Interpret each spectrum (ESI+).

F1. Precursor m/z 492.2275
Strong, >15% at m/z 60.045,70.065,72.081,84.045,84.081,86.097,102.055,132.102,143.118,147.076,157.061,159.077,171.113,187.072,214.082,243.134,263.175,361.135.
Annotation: Fragments with one fitting formula: 159.077 C6H11N2O3+, 157.061 C6H9N2O3+, 147.076 C5H11N2O3+, 102.055 C4H8NO2+, 86.097 C5H12N+, 84.081 C5H10N+, 84.045 C4H6NO+, 72.081 C4H10N+, 70.065 C4H8N+, 60.045 C2H6NO+. Commonly read as 86.097 (leucine or isoleucine immonium), 84.081 (lysine or pipecolate immonium), 84.045 (glutamate or glutamine fragment), though other structures fit. Formula: undetermined. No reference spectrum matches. Eluted at 1.0 min.

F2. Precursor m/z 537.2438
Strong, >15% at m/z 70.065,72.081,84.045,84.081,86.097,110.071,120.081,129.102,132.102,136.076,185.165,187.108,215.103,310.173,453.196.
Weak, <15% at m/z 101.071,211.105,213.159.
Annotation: Fragments with one fitting formula: 136.076 C8H10NO+, 110.071 C5H8N3+, 101.071 C4H9N2O+, 86.097 C5H12N+, 84.081 C5H10N+, 84.045 C4H6NO+, 72.081 C4H10N+, 70.065 C4H8N+. Commonly read as 136.076 (tyrosine immonium), 110.071 (histidine immonium), 86.097 (leucine or isoleucine immonium), though other structures fit. Formula: undetermined. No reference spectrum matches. Eluted at 1.0 min.

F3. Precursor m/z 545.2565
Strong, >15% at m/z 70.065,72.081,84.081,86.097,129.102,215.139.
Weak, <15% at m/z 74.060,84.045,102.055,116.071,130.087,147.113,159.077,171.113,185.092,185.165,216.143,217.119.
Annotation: Fragments with one fitting formula: 147.113 C6H15N2O2+, 130.087 C6H12NO2+, 116.071 C5H10NO2+, 102.055 C4H8NO2+, 86.097 C5H12N+, 84.081 C5H10N+, 84.045 C4H6NO+, 74.060 C3H8NO+, 72.081 C4H10N+, 70.065 C4H8N+. Commonly read as 86.097 (leucine or isoleucine immonium), 84.081 (lysine or pipecolate immonium), 70.065 (proline immonium), though other structures fit. Tentative formulas, best first: C21H41N2O14+ (96% of fragment height). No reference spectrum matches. Eluted at 1.0 min.

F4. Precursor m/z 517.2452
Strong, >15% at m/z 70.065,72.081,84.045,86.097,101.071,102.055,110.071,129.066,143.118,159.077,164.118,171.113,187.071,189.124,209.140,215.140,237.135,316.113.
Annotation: Fragments with one fitting formula: 129.066 C5H9N2O2+, 102.055 C4H8NO2+, 101.071 C4H9N2O+, 86.097 C5H12N+, 84.045 C4H6NO+, 72.081 C4H10N+, 70.065 C4H8N+. Commonly read as 86.097 (leucine or isoleucine immonium), 84.045 (glutamate or glutamine fragment), 70.065 (proline immonium), though other structures fit. Formula: undetermined. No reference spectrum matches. Eluted at 1.2 min.

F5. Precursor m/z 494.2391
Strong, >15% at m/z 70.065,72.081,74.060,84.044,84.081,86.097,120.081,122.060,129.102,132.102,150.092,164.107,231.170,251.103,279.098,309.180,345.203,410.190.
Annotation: Fragments with one fitting formula: 150.092 C9H12NO+, 122.060 C7H8NO+, 86.097 C5H12N+, 84.081 C5H10N+, 84.044 C4H6NO+, 74.060 C3H8NO+, 72.081 C4H10N+, 70.065 C4H8N+. Commonly read as 86.097 (leucine or isoleucine immonium), 84.081 (lysine or pipecolate immonium), 84.044 (glutamate or glutamine fragment), though other structures fit. Formula: undetermined. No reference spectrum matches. Eluted at 1.2 min.

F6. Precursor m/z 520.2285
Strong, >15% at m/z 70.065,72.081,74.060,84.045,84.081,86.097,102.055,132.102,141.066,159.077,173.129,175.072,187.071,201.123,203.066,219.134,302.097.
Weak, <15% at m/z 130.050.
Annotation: Fragments with one fitting formula: 159.077 C6H11N2O3+, 141.066 C6H9N2O2+, 130.050 C5H8NO3+, 102.055 C4H8NO2+, 86.097 C5H12N+, 84.081 C5H10N+, 84.045 C4H6NO+, 74.060 C3H8NO+, 72.081 C4H10N+, 70.065 C4H8N+. Commonly read as 86.097 (leucine or isoleucine immonium), 84.081 (lysine or pipecolate immonium), 84.045 (glutamate or glutamine fragment), though other structures fit. Tentative formulas, best first: C25H34N3O9+ (93% of fragment height). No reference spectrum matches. Eluted at 1.2 min.

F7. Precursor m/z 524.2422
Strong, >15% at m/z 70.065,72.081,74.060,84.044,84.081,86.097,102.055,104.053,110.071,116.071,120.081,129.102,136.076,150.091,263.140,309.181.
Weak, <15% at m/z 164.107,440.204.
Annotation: Fragments with one fitting formula: 116.071 C5H10NO2+, 102.055 C4H8NO2+, 86.097 C5H12N+, 84.081 C5H10N+, 84.044 C4H6NO+, 74.060 C3H8NO+, 72.081 C4H10N+, 70.065 C4H8N+. Commonly read as 86.097 (leucine or isoleucine immonium), 84.081 (lysine or pipecolate immonium), 84.044 (glutamate or glutamine fragment), though other structures fit. Tentative formulas, best first: C25H38N3O7S+ (96% of fragment height). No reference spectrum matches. Eluted at 1.3 min.

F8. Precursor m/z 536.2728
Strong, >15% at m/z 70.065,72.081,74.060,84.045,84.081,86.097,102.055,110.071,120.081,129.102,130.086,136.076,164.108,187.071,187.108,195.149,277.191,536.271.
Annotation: Fragments with one fitting formula: 164.108 C10H14NO+, 102.055 C4H8NO2+, 86.097 C5H12N+, 84.081 C5H10N+, 84.045 C4H6NO+, 74.060 C3H8NO+, 72.081 C4H10N+, 70.065 C4H8N+. Commonly read as 86.097 (leucine or isoleucine immonium), 84.081 (lysine or pipecolate immonium), 84.045 (glutamate or glutamine fragment), though other structures fit. Formula: undetermined. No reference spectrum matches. Eluted at 1.3 min.

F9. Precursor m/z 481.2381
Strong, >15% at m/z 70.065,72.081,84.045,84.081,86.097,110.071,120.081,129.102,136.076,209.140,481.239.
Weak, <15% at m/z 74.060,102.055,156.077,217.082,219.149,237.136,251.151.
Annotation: Likely formula C19H34N6O7 ([M+Na]+, ion C19H34N6NaO7+). Another ion of the same compound would help confirm this. Confidence 0.80. Eluted at 1.3 min.
Peak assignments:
  70.065 C4H8N+
  72.081 C4H10N+
  74.060 C3H8NO+
  84.045 C4H6NO+
  84.081 C5H10N+
  86.097 C5H12N+
  102.055 C4H8NO2+
  110.071 C5H8N3+
  136.076 C8H10NO+
  156.077 C6H10N3O2+
  209.140 C10H17N4O+
  219.149 C13H19N2O+
  481.239 C19H34N6NaO7+ precursor

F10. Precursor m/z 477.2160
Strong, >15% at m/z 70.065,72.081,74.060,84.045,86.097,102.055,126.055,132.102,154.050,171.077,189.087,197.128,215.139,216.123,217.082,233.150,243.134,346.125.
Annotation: Tentative composition C19H33N4O10+. Confidence 0.65. Eluted at 1.4 min.
Peak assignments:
  70.065 C4H8N+
  72.081 C4H10N+
  74.060 C3H8NO+
  84.045 C4H6NO+
  86.097 C5H12N+
  102.055 C4H8NO2+
  126.055 C6H8NO2+
  132.102 C6H14NO2+
  154.050 C7H8NO3+
  171.077 C7H11N2O3+
  189.087 C7H13N2O4+
  197.128 C10H17N2O2+
  215.139 C10H19N2O3+
  216.123 C10H18NO4+
  217.082 C8H13N2O5+
  233.150 C10H21N2O4+
  243.134 C11H19N2O4+
  346.125 C13H20N3O8+

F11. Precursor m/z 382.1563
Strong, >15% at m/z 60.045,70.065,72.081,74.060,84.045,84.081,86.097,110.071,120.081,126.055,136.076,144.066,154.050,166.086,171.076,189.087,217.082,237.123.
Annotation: Fragments with one fitting formula: 171.076 C7H11N2O3+, 144.066 C6H10NO3+, 86.097 C5H12N+, 84.081 C5H10N+, 84.045 C4H6NO+, 74.060 C3H8NO+, 72.081 C4H10N+, 70.065 C4H8N+, 60.045 C2H6NO+. Commonly read as 86.097 (leucine or isoleucine immonium), 84.081 (lysine or pipecolate immonium), 84.045 (glutamate or glutamine fragment), though other structures fit. Tentative formulas, best first: C12H24N5O9+ (100% of fragment height). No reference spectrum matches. Eluted at 1.4 min.

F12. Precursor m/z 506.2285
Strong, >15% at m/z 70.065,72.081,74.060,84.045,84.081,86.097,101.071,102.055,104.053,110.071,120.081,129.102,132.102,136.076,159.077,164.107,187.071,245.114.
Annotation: Fragments with one fitting formula: 164.107 C10H14NO+, 159.077 C6H11N2O3+, 102.055 C4H8NO2+, 101.071 C4H9N2O+, 86.097 C5H12N+, 84.081 C5H10N+, 84.045 C4H6NO+, 74.060 C3H8NO+, 72.081 C4H10N+, 70.065 C4H8N+. Commonly read as 86.097 (leucine or isoleucine immonium), 84.081 (lysine or pipecolate immonium), 84.045 (glutamate or glutamine fragment), though other structures fit. Formula: undetermined. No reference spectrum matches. Eluted at 1.4 min.

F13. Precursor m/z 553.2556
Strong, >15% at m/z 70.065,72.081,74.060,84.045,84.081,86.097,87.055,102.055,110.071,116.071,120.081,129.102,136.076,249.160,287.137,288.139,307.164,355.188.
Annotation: Fragments with one fitting formula: 116.071 C5H10NO2+, 102.055 C4H8NO2+, 87.055 C3H7N2O+, 86.097 C5H12N+, 84.081 C5H10N+, 84.045 C4H6NO+, 74.060 C3H8NO+, 72.081 C4H10N+, 70.065 C4H8N+. Commonly read as 86.097 (leucine or isoleucine immonium), 84.081 (lysine or pipecolate immonium), 84.045 (glutamate or glutamine fragment), though other structures fit. Formula: undetermined. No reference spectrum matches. Eluted at 1.4 min.

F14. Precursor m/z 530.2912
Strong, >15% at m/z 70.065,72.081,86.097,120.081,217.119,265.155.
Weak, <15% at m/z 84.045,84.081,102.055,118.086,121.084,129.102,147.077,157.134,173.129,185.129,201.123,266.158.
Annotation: Fragments with one fitting formula: 147.077 C5H11N2O3+, 102.055 C4H8NO2+, 86.097 C5H12N+, 84.081 C5H10N+, 72.081 C4H10N+, 70.065 C4H8N+. Commonly read as 86.097 (leucine or isoleucine immonium), 70.065 (proline immonium), though other structures fit. Formula: undetermined. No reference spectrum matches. Eluted at 1.4 min.

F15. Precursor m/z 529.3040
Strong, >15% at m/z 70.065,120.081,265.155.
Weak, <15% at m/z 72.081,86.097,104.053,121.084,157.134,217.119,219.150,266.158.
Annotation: [2M+H]+ of C14H20N2O3; a weak lead is Phenylalanylvaline, CC(C)C(NC(=O)C(N)Cc1ccccc1)C(=O)O or something close to it. Another ion of the same compound would help confirm this. Confidence 0.54. Eluted at 1.5 min.
Peak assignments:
  70.065 C4H8N+
  72.081 C4H10N+
  86.097 C5H12N+
  157.134 C8H17N2O+
  217.119 C9H17N2O4+
  219.150 C13H19N2O+
  265.155 C14H21N2O3+

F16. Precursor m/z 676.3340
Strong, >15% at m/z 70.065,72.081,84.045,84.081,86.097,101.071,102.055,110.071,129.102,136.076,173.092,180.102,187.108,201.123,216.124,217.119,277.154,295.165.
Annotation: Fragments with one fitting formula: 110.071 C5H8N3+, 102.055 C4H8NO2+, 101.071 C4H9N2O+, 86.097 C5H12N+, 84.081 C5H10N+, 84.045 C4H6NO+, 72.081 C4H10N+, 70.065 C4H8N+. Commonly read as 110.071 (histidine immonium), 86.097 (leucine or isoleucine immonium), 84.081 (lysine or pipecolate immonium), though other structures fit. Formula: undetermined. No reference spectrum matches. Eluted at 1.5 min.

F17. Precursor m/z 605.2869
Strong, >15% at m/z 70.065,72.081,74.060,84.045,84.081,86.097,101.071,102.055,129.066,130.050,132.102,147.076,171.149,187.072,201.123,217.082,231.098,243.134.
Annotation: Fragments with one fitting formula: 147.076 C5H11N2O3+, 130.050 C5H8NO3+, 129.066 C5H9N2O2+, 102.055 C4H8NO2+, 101.071 C4H9N2O+, 86.097 C5H12N+, 84.081 C5H10N+, 84.045 C4H6NO+, 74.060 C3H8NO+, 72.081 C4H10N+, 70.065 C4H8N+. Commonly read as 86.097 (leucine or isoleucine immonium), 84.081 (lysine or pipecolate immonium), 84.045 (glutamate or glutamine fragment), though other structures fit. Formula: undetermined. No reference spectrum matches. Eluted at 1.5 min.

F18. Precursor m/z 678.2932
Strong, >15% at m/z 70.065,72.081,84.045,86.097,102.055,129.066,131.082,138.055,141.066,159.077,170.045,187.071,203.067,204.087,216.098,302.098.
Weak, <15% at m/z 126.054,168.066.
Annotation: Fragments with one fitting formula: 168.066 C8H10NO3+, 159.077 C6H11N2O3+, 141.066 C6H9N2O2+, 131.082 C5H11N2O2+, 129.066 C5H9N2O2+, 102.055 C4H8NO2+, 86.097 C5H12N+, 84.045 C4H6NO+, 72.081 C4H10N+, 70.065 C4H8N+. Commonly read as 86.097 (leucine or isoleucine immonium), 84.045 (glutamate or glutamine fragment), 70.065 (proline immonium), though other structures fit. Formula: undetermined. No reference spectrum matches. Eluted at 1.5 min.

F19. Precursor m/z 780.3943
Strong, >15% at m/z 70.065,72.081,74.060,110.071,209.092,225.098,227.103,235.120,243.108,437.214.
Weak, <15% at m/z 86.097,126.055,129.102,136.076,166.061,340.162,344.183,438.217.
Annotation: Fragments with one fitting formula: 136.076 C8H10NO+, 86.097 C5H12N+, 74.060 C3H8NO+, 72.081 C4H10N+, 70.065 C4H8N+. Commonly read as 70.065 (proline immonium), though other structures fit. Formula: undetermined. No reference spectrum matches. Eluted at 1.5 min.

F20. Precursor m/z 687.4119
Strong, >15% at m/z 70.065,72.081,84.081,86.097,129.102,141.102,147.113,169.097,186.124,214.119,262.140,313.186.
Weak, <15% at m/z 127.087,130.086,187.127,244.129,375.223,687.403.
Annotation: Fragments with one fitting formula: 147.113 C6H15N2O2+, 86.097 C5H12N+, 84.081 C5H10N+, 72.081 C4H10N+, 70.065 C4H8N+. Commonly read as 86.097 (leucine or isoleucine immonium), 84.081 (lysine or pipecolate immonium), 70.065 (proline immonium), though other structures fit. Formula: undetermined. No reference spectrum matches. Eluted at 1.5 min.

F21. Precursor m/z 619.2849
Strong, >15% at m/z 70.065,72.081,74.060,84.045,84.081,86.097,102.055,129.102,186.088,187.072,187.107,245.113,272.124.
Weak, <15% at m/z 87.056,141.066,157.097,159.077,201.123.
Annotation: Fragments with one fitting formula: 159.077 C6H11N2O3+, 141.066 C6H9N2O2+, 102.055 C4H8NO2+, 87.056 C3H7N2O+, 86.097 C5H12N+, 84.081 C5H10N+, 84.045 C4H6NO+, 74.060 C3H8NO+, 72.081 C4H10N+, 70.065 C4H8N+. Commonly read as 86.097 (leucine or isoleucine immonium), 84.081 (lysine or pipecolate immonium), 84.045 (glutamate or glutamine fragment), though other structures fit. Formula: undetermined. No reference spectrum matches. Eluted at 1.5 min.

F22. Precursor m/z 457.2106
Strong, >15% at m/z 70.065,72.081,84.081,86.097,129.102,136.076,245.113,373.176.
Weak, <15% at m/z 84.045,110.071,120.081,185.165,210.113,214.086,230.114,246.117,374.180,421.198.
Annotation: Fragments with one fitting formula: 86.097 C5H12N+, 84.081 C5H10N+, 84.045 C4H6NO+, 72.081 C4H10N+, 70.065 C4H8N+. Commonly read as 86.097 (leucine or isoleucine immonium), 84.081 (lysine or pipecolate immonium), 70.065 (proline immonium), though other structures fit. Formula: undetermined. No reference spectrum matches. Eluted at 1.6 min.

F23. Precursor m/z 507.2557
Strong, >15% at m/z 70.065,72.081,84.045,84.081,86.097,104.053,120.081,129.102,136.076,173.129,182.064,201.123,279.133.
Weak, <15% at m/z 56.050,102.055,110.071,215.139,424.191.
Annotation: Fragments with one fitting formula: 102.055 C4H8NO2+, 86.097 C5H12N+, 84.081 C5H10N+, 84.045 C4H6NO+, 72.081 C4H10N+, 70.065 C4H8N+, 56.050 C3H6N+. Commonly read as 86.097 (leucine or isoleucine immonium), 84.081 (lysine or pipecolate immonium), 84.045 (glutamate or glutamine fragment), though other structures fit. Formula: undetermined. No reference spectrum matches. Eluted at 1.6 min.

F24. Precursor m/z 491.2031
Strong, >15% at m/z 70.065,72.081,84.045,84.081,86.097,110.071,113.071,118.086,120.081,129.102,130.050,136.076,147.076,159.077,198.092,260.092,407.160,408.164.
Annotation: Fragments with one fitting formula: 159.077 C6H11N2O3+, 147.076 C5H11N2O3+, 130.050 C5H8NO3+, 118.086 C5H12NO2+, 113.071 C5H9N2O+, 86.097 C5H12N+, 84.081 C5H10N+, 84.045 C4H6NO+, 72.081 C4H10N+, 70.065 C4H8N+. Commonly read as 86.097 (leucine or isoleucine immonium), 84.081 (lysine or pipecolate immonium), 84.045 (glutamate or glutamine fragment), though other structures fit. Tentative formulas, best first: C24H31N2O9+ (96% of fragment height); C25H35N2O4S2+ (96% of fragment height). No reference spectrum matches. Eluted at 1.7 min.

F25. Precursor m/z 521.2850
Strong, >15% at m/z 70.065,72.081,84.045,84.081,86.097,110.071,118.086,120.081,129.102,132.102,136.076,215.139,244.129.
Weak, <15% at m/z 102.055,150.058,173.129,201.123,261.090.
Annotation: Fragments with one fitting formula: 118.086 C5H12NO2+, 102.055 C4H8NO2+, 86.097 C5H12N+, 84.081 C5H10N+, 84.045 C4H6NO+, 72.081 C4H10N+, 70.065 C4H8N+. Commonly read as 86.097 (leucine or isoleucine immonium), 84.081 (lysine or pipecolate immonium), 84.045 (glutamate or glutamine fragment), though other structures fit. Tentative formulas, best first: C27H41N2O8+ (92% of fragment height). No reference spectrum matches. Eluted at 1.7 min.

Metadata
Organism: Mus musculus
Instrument: Q Exactive
Sample: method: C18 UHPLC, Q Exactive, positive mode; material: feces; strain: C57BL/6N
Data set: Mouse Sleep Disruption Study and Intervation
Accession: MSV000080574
